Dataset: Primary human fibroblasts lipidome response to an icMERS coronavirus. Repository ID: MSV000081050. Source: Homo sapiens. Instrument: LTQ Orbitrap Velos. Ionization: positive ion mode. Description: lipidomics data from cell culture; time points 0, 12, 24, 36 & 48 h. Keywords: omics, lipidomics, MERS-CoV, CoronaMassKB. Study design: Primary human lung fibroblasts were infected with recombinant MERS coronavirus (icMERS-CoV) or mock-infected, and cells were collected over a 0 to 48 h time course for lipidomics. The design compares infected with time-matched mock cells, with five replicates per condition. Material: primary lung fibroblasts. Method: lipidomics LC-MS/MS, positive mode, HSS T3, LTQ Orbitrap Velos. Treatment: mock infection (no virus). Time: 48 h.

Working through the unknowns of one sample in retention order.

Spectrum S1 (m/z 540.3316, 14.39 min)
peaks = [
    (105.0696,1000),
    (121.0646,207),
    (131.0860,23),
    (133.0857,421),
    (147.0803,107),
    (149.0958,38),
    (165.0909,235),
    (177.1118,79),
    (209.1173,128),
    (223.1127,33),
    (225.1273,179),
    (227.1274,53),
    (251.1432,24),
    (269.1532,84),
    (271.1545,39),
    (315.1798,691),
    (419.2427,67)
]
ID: Candidate ion formulas, none certain: C32H46NO6+ (95% of fragment height). Under C32H46NO6+: assigned ions: 419.2427 C24H35O6+, 315.1798 C16H27O6+, 269.1532 C18H21O2+, 227.1274 C12H19O4+, 225.1273 C16H17O+, 209.1173 C12H17O3+, 165.0909 C10H13O2+, 147.0803 C10H11O+, 121.0646 C8H9O+, 105.0696 C8H9+.

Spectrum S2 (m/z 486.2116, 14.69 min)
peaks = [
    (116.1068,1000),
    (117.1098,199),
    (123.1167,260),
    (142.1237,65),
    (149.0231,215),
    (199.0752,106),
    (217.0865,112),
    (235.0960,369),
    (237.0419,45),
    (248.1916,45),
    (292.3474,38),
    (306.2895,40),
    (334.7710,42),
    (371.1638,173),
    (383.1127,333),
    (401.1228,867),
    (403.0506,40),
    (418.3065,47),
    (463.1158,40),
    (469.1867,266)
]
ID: Tentative composition C26H32NO8+. Estimated probability 0.73.
Assigned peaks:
  469.1867 = C26H29O8+
  401.1228 = C21H21O8+
  383.1127 = C21H19O7+
  371.1638 = C25H23O3+
  235.0960 = C13H15O4+
  217.0865 = C13H13O3+
  199.0752 = C13H11O2+
  149.0231 = C8H5O3+
  123.1167 = C9H15+

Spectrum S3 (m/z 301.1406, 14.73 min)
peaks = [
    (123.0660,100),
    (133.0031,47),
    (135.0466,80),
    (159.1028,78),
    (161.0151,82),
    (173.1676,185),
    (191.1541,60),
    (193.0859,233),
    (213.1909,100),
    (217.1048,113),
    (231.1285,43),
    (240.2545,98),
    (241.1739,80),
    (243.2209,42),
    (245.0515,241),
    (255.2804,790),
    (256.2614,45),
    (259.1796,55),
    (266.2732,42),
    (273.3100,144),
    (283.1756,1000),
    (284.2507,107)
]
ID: Composition C16H22NaO4+; not identified further. This ion alone may not settle the call. Some main peaks are unassigned, so the spectrum may be mixed.

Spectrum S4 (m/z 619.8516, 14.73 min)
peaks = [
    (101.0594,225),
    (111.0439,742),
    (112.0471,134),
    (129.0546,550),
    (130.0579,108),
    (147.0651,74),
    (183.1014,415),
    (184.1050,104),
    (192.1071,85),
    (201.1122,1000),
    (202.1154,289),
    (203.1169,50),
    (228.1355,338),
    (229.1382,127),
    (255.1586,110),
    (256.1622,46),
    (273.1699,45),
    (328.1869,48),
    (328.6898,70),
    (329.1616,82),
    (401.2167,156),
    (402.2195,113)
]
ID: Small ions: 129.0546 C6H9O3+, 111.0439 C6H7O2+, 101.0594 C5H9O2+.

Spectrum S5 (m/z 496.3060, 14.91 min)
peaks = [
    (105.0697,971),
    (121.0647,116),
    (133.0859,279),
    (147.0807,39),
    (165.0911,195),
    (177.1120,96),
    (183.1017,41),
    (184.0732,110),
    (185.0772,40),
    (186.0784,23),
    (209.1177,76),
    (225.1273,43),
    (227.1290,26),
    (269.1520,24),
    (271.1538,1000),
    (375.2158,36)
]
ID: Candidate ion formulas, none certain: C30H42NO5+ (89% of fragment height). Under C30H42NO5+: fragment formulas: 271.1538 C14H23O5+, 225.1273 C16H17O+, 209.1177 C12H17O3+, 183.1017 C10H15O3+, 165.0911 C10H13O2+, 121.0647 C8H9O+, 105.0697 C8H9+.

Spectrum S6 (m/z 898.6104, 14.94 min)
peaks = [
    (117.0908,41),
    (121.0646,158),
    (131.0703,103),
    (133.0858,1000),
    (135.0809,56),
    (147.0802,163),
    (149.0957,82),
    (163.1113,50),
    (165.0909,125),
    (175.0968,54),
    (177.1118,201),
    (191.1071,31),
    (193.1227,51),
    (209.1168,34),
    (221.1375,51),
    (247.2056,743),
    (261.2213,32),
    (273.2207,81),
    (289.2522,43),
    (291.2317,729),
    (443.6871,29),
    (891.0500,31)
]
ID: Tentatively CCCCCCCCCc1ccc(OCCOCCOCCOCCOCCOCCOCCOCCOCCOCCOCCOCCOCCOCCOCCO)cc1 or a related isomer (C45H84O16, [M+NH4]+). Estimated probability 0.52.
Ranked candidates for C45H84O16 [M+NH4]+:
  CCCCCCCCCc1ccc(OCCOCCOCCOCCOCCOCCOCCOCCOCCOCCOCCOCCOCCOCCOCCO)cc1, p=25%
  CCCCCC(C)(CC)c1ccc(OCCOCCOCCOCCOCCOCCOCCOCCOCCOCCOCCOCCOCCOCCOCCO)cc1, p=4%
  none of these, p=71%
Assigned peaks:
  291.2317 = C19H31O2+
  289.2522 = C20H33O+
  273.2207 = C19H29O+
  247.2056 = C17H27O+
  221.1375 = C10H21O5+
  193.1227 = C12H17O2+
  177.1118 = C8H17O4+
  175.0968 = C8H15O4+
  165.0909 = C10H13O2+
  163.1113 = C11H15O+
  149.0957 = C10H13O+
  147.0802 = C10H11O+
  135.0809 = C9H11O+
  133.0858 = C6H13O3+
  131.0703 = C6H11O3+
  121.0646 = C8H9O+
  117.0908 = C6H13O2+

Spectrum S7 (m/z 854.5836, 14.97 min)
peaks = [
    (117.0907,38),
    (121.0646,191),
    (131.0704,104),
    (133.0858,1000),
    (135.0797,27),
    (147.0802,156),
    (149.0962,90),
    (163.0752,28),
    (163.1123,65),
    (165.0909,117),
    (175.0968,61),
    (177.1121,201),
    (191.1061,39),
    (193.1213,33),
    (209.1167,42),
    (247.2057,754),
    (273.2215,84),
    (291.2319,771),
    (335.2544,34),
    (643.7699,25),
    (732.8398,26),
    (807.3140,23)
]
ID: Tentatively CCCCCCCCCc1ccc(OCCOCCOCCOCCOCCOCCOCCOCCOCCOCCOCCOCCOCCOCCO)cc1 or a related isomer (C43H80O15, [M+NH4]+). Estimated probability 0.52.
Ranked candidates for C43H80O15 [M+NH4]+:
  CCCCCCCCCc1ccc(OCCOCCOCCOCCOCCOCCOCCOCCOCCOCCOCCOCCOCCOCCO)cc1, p=23%
  CCC(C)CCC(CC)c1ccc(OCCOCCOCCOCCOCCOCCOCCOCCOCCOCCOCCOCCOCCOCCO)cc1, p=4%
  CCCCCCC(C)(C)c1ccc(OCCOCCOCCOCCOCCOCCOCCOCCOCCOCCOCCOCCOCCOCCO)cc1, p=3%
  none of these, p=70%
Assigned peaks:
  291.2319 = C19H31O2+
  273.2215 = C19H29O+
  247.2057 = C17H27O+
  209.1167 = C12H17O3+
  177.1121 = C8H17O4+
  175.0968 = C8H15O4+
  165.0909 = C10H13O2+
  163.1123 = C11H15O+
  149.0962 = C10H13O+
  147.0802 = C10H11O+
  133.0858 = C6H13O3+
  131.0704 = C6H11O3+
  121.0646 = C8H9O+

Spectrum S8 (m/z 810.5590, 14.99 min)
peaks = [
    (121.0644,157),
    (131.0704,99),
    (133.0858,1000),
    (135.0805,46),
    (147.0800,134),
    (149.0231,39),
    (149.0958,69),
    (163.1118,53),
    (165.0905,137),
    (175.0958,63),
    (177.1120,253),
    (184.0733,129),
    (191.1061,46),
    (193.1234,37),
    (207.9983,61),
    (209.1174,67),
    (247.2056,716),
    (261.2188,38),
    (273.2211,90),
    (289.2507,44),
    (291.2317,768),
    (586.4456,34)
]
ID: Tentatively CCCCCCCCCc1ccc(OCCOCCOCCOCCOCCOCCOCCOCCOCCOCCOCCOCCOCCO)cc1 or a related isomer (C41H76O14, [M+NH4]+). Estimated probability 0.52.
Ranked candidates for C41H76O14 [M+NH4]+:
  CCCCCCCCCc1ccc(OCCOCCOCCOCCOCCOCCOCCOCCOCCOCCOCCOCCOCCO)cc1, p=38%
  CCC(C)CCC(CC)c1ccc(OCCOCCOCCOCCOCCOCCOCCOCCOCCOCCOCCOCCOCCO)cc1, p=6%
  CCCCCCC(C)(C)c1ccc(OCCOCCOCCOCCOCCOCCOCCOCCOCCOCCOCCOCCOCCO)cc1, p=5%
  CCCCCC(C)(CC)c1ccc(OCCOCCOCCOCCOCCOCCOCCOCCOCCOCCOCCOCCOCCO)cc1, p=4%
  none of these, p=47%
Assigned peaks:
  291.2317 = C19H31O2+
  273.2211 = C19H29O+
  247.2056 = C17H27O+
  209.1174 = C12H17O3+
  191.1061 = C12H15O2+
  184.0733 = C9H12O4+•
  177.1120 = C8H17O4+
  175.0958 = C8H15O4+
  165.0905 = C10H13O2+
  163.1118 = C11H15O+
  149.0958 = C10H13O+
  147.0800 = C10H11O+
  135.0805 = C9H11O+
  133.0858 = C6H13O3+
  131.0704 = C6H11O3+
  121.0644 = C8H9O+

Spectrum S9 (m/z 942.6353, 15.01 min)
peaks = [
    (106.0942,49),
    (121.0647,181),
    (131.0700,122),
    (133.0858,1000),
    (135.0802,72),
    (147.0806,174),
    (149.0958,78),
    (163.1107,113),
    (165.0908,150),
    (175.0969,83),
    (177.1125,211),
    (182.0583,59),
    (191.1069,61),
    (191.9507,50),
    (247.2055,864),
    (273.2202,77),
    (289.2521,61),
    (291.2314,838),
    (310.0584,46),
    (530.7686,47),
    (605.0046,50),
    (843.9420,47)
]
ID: Tentatively CCCCCCCCCc1ccc(OCCOCCOCCOCCOCCOCCOCCOCCOCCOCCOCCOCCOCCOCCOCCOCCO)cc1 or a related isomer (C47H88O17, [M+NH4]+). Estimated probability 0.51.
Ranked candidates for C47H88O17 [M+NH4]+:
  CCCCCCCCCc1ccc(OCCOCCOCCOCCOCCOCCOCCOCCOCCOCCOCCOCCOCCOCCOCCOCCO)cc1, p=19%
  CCCCCC(C)(CC)c1ccc(OCCOCCOCCOCCOCCOCCOCCOCCOCCOCCOCCOCCOCCOCCOCCOCCO)cc1, p=5%
  CCCCCCC(C)(C)c1ccc(OCCOCCOCCOCCOCCOCCOCCOCCOCCOCCOCCOCCOCCOCCOCCOCCO)cc1, p=4%
  CCCC(C)(CC(C)C)c1ccc(OCCOCCOCCOCCOCCOCCOCCOCCOCCOCCOCCOCCOCCOCCOCCOCCO)cc1, p=3%
  none of these, p=69%
Assigned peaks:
  291.2314 = C19H31O2+
  289.2521 = C20H33O+
  273.2202 = C19H29O+
  247.2055 = C17H27O+
  191.1069 = C12H15O2+
  177.1125 = C8H17O4+
  175.0969 = C8H15O4+
  165.0908 = C10H13O2+
  163.1107 = C11H15O+
  149.0958 = C10H13O+
  147.0806 = C10H11O+
  135.0802 = C9H11O+
  133.0858 = C6H13O3+
  131.0700 = C6H11O3+
  121.0647 = C8H9O+

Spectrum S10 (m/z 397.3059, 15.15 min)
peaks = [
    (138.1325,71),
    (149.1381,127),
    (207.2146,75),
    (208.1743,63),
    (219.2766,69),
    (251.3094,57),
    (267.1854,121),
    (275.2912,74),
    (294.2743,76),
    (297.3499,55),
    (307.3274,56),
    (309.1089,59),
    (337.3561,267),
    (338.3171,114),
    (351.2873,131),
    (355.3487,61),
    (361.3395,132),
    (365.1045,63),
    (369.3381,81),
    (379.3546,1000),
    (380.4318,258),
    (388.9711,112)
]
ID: Tentative composition C22H41N2O4+. This scan alone may not settle the call. Some main peaks are unassigned, so the spectrum may be mixed.

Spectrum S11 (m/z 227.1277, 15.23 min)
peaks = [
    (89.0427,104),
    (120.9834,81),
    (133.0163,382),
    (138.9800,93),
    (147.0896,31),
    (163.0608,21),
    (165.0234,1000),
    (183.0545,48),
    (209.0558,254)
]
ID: Composition C12H19O4+; not identified further. This scan alone may not settle the call. Some main peaks are unassigned, so the spectrum may be mixed.

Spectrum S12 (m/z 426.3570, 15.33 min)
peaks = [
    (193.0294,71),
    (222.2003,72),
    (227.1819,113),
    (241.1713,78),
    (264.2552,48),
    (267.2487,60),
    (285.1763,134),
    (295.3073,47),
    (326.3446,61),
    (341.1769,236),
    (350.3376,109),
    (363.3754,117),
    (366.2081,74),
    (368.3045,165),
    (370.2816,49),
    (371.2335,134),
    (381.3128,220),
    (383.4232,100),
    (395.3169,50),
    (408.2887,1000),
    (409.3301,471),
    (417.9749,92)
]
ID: Tentative composition C25H48NO4+. Some main peaks are unassigned, so the spectrum may be mixed.

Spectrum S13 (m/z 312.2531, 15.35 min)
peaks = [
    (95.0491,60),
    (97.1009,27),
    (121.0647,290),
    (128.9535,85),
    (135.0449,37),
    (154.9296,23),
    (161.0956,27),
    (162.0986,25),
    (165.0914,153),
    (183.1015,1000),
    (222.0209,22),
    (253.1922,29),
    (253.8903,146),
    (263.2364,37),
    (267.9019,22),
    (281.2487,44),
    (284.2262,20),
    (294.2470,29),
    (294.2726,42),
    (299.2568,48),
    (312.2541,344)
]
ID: Tentative composition C18H34NO3+. Estimated probability 0.77.
Ranked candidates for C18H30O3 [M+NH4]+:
  NP-40, CC(C)(C)CC(C)(C)c1ccc(OCCOCCO)cc1, p=36%
  none of these, p=64%
Assigned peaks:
  312.2541 = precursor
  183.1015 = C10H15O3+
  165.0914 = C10H13O2+
  121.0647 = C8H9O+
  95.0491 = C6H7O+

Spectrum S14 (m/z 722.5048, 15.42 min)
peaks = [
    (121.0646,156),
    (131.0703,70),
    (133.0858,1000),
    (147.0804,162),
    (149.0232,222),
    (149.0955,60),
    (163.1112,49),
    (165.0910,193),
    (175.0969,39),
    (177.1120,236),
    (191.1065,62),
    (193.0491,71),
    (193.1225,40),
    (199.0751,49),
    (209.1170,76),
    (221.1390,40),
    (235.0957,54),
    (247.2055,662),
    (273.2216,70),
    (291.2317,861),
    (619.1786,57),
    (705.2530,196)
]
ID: Tentatively CCCCCCCCCc1ccc(OCCOCCOCCOCCOCCOCCOCCOCCOCCOCCOCCO)cc1 or a related isomer (C37H68O12, [M+NH4]+). Likely class: Phenol ethers. Estimated probability 0.52.
Ranked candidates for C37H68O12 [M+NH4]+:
  CCCCCCCCCc1ccc(OCCOCCOCCOCCOCCOCCOCCOCCOCCOCCOCCO)cc1, p=39%
  CCCCCCC(C)(C)c1ccc(OCCOCCOCCOCCOCCOCCOCCOCCOCCOCCOCCO)cc1, p=5%
  CCC(C)CCC(CC)c1ccc(OCCOCCOCCOCCOCCOCCOCCOCCOCCOCCOCCO)cc1, p=5%
  CCCCCC(C)(CC)c1ccc(OCCOCCOCCOCCOCCOCCOCCOCCOCCOCCOCCO)cc1, p=4%
  none of these, p=47%
Assigned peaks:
  291.2317 = C19H31O2+
  273.2216 = C19H29O+
  247.2055 = C17H27O+
  235.0957 = C13H15O4+
  209.1170 = C12H17O3+
  199.0751 = C13H11O2+
  193.1225 = C12H17O2+
  193.0491 = C10H9O4+
  191.1065 = C12H15O2+
  177.1120 = C8H17O4+
  165.0910 = C10H13O2+
  163.1112 = C11H15O+
  149.0955 = C10H13O+
  149.0232 = C8H5O3+
  147.0804 = C10H11O+
  133.0858 = C6H13O3+
  131.0703 = C6H11O3+
  121.0646 = C8H9O+

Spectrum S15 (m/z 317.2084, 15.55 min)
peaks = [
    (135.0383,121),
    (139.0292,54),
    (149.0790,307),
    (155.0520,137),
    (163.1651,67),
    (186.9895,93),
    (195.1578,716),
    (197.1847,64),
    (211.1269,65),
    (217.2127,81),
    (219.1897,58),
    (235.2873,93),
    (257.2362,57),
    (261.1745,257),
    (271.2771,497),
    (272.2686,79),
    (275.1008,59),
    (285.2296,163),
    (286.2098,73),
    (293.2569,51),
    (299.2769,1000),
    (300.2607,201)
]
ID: Tentative composition C18H30NaO3+. This ion alone may not settle the call.

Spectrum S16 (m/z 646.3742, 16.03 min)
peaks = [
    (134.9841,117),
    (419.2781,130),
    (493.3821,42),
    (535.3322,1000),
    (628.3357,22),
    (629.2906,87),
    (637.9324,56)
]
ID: Composition C39H52NO7+; not identified further. This scan alone may not settle the call.

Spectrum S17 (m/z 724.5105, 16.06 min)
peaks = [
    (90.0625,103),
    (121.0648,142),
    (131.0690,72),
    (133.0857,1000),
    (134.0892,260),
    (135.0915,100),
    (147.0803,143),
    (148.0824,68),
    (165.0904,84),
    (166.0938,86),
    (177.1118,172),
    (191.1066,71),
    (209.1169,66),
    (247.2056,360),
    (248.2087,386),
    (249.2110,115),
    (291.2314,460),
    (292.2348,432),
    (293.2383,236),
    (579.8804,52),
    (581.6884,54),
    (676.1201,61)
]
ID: Small ions: 133.0857 C6H13O3+, 121.0648 C8H9O+. Often a marker: 133.0857 (polyethylene glycol unit); isomers are possible.

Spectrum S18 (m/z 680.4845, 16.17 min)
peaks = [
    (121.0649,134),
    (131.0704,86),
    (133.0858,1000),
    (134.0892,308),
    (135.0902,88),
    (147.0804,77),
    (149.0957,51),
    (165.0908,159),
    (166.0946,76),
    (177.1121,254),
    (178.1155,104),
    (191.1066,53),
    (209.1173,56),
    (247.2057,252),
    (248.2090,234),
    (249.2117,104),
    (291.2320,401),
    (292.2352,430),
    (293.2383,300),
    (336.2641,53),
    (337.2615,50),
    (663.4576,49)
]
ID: Small ions: 149.0957 C10H13O+, 133.0858 C6H13O3+, 131.0704 C6H11O3+, 121.0649 C8H9O+. Often a marker: 133.0858 (polyethylene glycol unit); isomers are possible.

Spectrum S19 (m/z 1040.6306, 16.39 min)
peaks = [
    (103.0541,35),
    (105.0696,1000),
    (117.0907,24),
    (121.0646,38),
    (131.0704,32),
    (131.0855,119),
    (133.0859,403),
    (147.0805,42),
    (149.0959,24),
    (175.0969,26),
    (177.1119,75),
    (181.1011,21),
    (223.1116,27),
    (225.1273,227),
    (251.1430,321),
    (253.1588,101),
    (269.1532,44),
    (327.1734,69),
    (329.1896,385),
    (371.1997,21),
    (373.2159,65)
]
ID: Small ions: 133.0859 C6H13O3+, 131.0855 C10H11+, 105.0696 C8H9+. Often a marker: 133.0859 (polyethylene glycol unit); isomers are possible.

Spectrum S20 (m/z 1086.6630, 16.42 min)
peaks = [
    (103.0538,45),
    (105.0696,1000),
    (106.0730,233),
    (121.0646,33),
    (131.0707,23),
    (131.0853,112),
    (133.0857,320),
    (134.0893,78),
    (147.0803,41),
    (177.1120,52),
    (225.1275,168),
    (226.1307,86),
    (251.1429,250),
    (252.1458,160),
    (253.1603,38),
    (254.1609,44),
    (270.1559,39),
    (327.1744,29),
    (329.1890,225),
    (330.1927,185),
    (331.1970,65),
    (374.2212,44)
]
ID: Small ions: 133.0857 C6H13O3+, 131.0853 C10H11+, 105.0696 C8H9+. Often a marker: 133.0857 (polyethylene glycol unit); isomers are possible.

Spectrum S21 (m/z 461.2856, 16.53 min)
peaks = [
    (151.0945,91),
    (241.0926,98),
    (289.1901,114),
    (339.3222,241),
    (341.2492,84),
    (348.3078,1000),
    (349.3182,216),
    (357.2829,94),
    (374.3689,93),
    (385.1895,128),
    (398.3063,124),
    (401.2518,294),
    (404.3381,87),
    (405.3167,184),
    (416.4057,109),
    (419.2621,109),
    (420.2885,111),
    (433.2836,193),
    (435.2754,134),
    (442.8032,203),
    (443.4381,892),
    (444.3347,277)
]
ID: No annotation.

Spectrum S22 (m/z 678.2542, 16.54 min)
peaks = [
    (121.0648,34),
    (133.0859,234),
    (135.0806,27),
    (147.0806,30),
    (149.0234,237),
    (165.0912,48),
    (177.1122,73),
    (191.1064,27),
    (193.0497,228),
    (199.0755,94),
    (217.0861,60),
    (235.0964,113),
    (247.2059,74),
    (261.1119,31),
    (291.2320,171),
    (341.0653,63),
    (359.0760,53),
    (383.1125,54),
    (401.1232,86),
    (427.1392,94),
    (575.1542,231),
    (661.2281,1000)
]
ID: C36H40NO12+; most likely C36H36O12 as [M+NH4]+. No structure assigned. Estimated probability 0.71.
Ranked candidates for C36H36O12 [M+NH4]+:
  CC1(C)COC(=O)c2ccc(cc2)C(=O)OCCOC(=O)c2ccc(cc2)C(=O)OCC(C)(C)COC(=O)c2ccc(cc2)C(=O)OC1 (in silico), p=6%
  CC1(C)COC(=O)c2cccc(c2)C(=O)OCCOC(=O)c2cccc(c2)C(=O)OCC(C)(C)COC(=O)c2cccc(c2)C(=O)OC1 (in silico), p=5%
  none of these, p=89%
Assigned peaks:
  661.2281 = C36H37O12+
  575.1542 = C31H27O11+
  427.1392 = C23H23O8+
  401.1232 = C21H21O8+
  383.1125 = C21H19O7+
  359.0760 = C18H15O8+
  341.0653 = C18H13O7+
  291.2320 = C19H31O2+
  247.2059 = C17H27O+
  235.0964 = C13H15O4+
  217.0861 = C13H13O3+
  199.0755 = C13H11O2+
  193.0497 = C10H9O4+
  177.1122 = C8H17O4+
  165.0912 = C10H13O2+
  149.0234 = C8H5O3+
  133.0859 = C6H13O3+
